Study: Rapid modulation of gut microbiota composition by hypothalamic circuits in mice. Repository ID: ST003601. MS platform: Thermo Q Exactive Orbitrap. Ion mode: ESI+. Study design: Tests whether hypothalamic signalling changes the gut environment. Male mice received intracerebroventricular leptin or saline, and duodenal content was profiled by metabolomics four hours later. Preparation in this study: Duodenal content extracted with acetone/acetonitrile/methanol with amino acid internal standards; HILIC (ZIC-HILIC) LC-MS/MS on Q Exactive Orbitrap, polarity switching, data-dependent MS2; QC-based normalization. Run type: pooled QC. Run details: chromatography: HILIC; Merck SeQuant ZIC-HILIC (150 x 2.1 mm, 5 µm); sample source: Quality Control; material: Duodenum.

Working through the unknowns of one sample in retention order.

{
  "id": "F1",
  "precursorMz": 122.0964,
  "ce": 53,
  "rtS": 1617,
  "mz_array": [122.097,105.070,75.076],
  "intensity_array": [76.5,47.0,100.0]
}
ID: The ion is C8H12N+. A better scan would help confirm this. The spectrum may be mixed.

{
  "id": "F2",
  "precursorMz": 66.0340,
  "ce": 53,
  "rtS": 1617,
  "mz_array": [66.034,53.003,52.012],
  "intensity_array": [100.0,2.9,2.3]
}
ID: Ion formula probably C4H4N+. Another ion of the same compound would help confirm this.

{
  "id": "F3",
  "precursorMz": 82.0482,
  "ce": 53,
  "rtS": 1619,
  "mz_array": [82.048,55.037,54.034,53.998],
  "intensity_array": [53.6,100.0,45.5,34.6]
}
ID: The ion is C4H5N2+. What was isolated is the M+1 isotope of that ion.

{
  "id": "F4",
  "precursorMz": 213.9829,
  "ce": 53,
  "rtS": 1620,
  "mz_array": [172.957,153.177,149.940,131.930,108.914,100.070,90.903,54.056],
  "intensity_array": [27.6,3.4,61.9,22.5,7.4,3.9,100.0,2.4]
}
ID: Reads as inorganic or metal-containing ion.

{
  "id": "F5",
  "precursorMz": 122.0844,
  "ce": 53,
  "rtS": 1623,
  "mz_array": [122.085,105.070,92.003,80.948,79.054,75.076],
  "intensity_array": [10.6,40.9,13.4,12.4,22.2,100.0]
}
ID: Formula: undetermined. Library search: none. The spectrum may be mixed.

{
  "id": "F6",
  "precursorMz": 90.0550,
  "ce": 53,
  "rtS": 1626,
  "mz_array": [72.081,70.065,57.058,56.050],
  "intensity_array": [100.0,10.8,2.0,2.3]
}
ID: The ion is C3H8NO2+. Much of the strong signal is not assigned to this ion. The spectrum may be mixed.

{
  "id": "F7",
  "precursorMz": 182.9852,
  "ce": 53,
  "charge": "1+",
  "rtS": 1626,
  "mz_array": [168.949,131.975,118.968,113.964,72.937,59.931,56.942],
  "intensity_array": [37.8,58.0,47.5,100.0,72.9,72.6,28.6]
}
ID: Reads as inorganic or metal-containing ion.

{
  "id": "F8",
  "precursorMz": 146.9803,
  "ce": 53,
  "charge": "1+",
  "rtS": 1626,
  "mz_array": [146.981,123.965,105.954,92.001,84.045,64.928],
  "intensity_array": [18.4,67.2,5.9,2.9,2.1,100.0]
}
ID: Reads as inorganic or metal-containing ion.

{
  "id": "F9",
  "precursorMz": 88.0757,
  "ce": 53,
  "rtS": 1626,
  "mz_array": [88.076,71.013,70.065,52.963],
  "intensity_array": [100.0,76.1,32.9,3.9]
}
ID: Ion C4H10NO+, likely [M+H]+ of C4H9NO; structure open. The spectrum may be mixed.

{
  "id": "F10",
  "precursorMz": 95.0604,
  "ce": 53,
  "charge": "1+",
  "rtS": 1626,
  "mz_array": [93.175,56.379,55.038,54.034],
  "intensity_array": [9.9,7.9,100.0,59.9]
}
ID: The ion is C5H7N2+. Much of the strong signal is not assigned to this ion.

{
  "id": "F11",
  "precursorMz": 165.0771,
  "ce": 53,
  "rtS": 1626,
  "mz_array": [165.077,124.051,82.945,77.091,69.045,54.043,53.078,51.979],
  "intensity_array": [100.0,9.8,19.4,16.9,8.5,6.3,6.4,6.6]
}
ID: The ion is C7H9N4O+. A better scan would help confirm this.

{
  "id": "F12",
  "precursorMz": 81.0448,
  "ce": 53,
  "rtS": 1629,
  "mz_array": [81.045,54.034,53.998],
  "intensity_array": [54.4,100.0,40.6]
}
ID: Ion C4H5N2+, likely [M+H]+ of C4H4N2; structure open.
Peaks: 54.034 = C3H4N+ (HCN lost) | 81.045 = C4H5N2+ precursor
Candidates for C4H4N2 [M+H]+, with the chance of each: 29% Pyrimidine, c1cncnc1 | 7% Pyridazine, c1ccnnc1 | 7% Pyrazine, c1cnccn1 | 57% not listed

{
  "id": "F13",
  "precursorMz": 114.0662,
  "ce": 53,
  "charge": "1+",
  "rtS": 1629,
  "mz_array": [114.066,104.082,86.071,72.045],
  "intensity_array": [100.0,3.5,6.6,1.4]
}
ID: [M+H]+ of C4H7N3O, probably Creatinine, CN1CC(=O)NC1=N.
Peaks: 72.045 = C3H6NO+ (CH2N2 lost) | 86.071 = C3H8N3+ (CO lost) | 114.066 = C4H8N3O+ precursor
Candidates, with the chance of each: 71% Creatinine, CN1CC(=O)NC1=N as [M+H]+ | 5% Creatine, CN(CC(=O)O)C(=N)N as [M+H-H2O]+ | 24% not listed

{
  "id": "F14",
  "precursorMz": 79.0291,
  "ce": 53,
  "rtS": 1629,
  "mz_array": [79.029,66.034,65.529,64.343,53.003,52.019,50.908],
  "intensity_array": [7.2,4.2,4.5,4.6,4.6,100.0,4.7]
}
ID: Ion C4H3N2+, likely [M+H]+ of C4H2N2; structure open.
Peaks: 52.019 = C3H2N+ (HCN lost) | 79.029 = C4H3N2+ precursor

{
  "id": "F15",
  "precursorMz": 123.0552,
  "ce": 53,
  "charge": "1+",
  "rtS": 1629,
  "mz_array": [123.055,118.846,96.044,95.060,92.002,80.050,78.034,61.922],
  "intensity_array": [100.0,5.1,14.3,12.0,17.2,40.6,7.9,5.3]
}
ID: [M+H]+ of C6H6N2O; best candidate, uncertain: Nicotinamide, NC(=O)c1cccnc1.
Peaks: 78.034 = C5H4N+ (CH3NO lost) | 80.050 = C5H6N+ (HNCO lost) | 95.060 = C5H7N2+ (CO lost) | 96.044 = C5H6NO+ (HCN lost) | 123.055 = C6H7N2O+ precursor
Candidates for C6H6N2O [M+H]+, with the chance of each: 59% Nicotinamide, NC(=O)c1cccnc1 | 41% not listed

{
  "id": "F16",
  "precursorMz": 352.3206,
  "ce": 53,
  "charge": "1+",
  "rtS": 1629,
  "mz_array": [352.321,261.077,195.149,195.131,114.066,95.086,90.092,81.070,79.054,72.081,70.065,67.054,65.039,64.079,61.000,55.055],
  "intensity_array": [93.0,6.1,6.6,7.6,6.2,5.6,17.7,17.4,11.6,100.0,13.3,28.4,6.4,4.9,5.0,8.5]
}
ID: [M+H]+ of C22H41NO2; a weak lead is 2-(dimethylamino)ethyl (9Z,12Z)-octadeca-9,12-dienoate, CCCCCC=CCC=CCCCCCCCC(=O)OCCN(C)C or something close to it. Class: Fatty Acyls.
Peaks: 55.055 = C4H7+ | 65.039 = C5H5+ | 67.054 = C5H7+ | 70.065 = C4H8N+ | 72.081 = C4H10N+ | 79.054 = C6H7+ | 81.070 = C6H9+ | 90.092 = C4H12NO+ | 95.086 = C7H11+ | 352.321 = C22H42NO2+ precursor
Candidates for C22H41NO2 [M+H]+, with the chance of each: 55% 2-(dimethylamino)ethyl (9Z,12Z)-octadeca-9,12-dienoate, CCCCCC=CCC=CCCCCCCCC(=O)OCCN(C)C | 5% N-(1-hydroxybutan-2-yl)octadeca-9,12-dienamide, CCCCCC=CCC=CCCCCCCCC(=O)NC(CC)CO | 40% not listed

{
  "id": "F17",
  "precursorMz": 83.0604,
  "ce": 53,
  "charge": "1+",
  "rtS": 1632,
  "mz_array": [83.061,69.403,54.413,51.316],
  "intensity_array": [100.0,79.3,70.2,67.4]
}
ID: The ion is C4H7N2+. A better scan would help confirm this. Much of the strong signal is not assigned to this ion.

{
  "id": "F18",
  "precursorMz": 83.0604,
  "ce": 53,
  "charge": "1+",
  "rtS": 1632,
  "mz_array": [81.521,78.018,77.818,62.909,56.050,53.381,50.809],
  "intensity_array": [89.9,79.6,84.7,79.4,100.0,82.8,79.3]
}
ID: Ion C4H7N2+, likely [M+H]+ of C4H6N2; structure open. Much of the strong signal is not assigned to this ion.

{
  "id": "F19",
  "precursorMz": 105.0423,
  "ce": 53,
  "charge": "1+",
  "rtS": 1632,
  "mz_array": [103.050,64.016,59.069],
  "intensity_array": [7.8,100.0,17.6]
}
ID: Ion formula probably C4H6N2Na+.
Peaks: 64.016 = C2H3NNa+ (C2H3N lost)
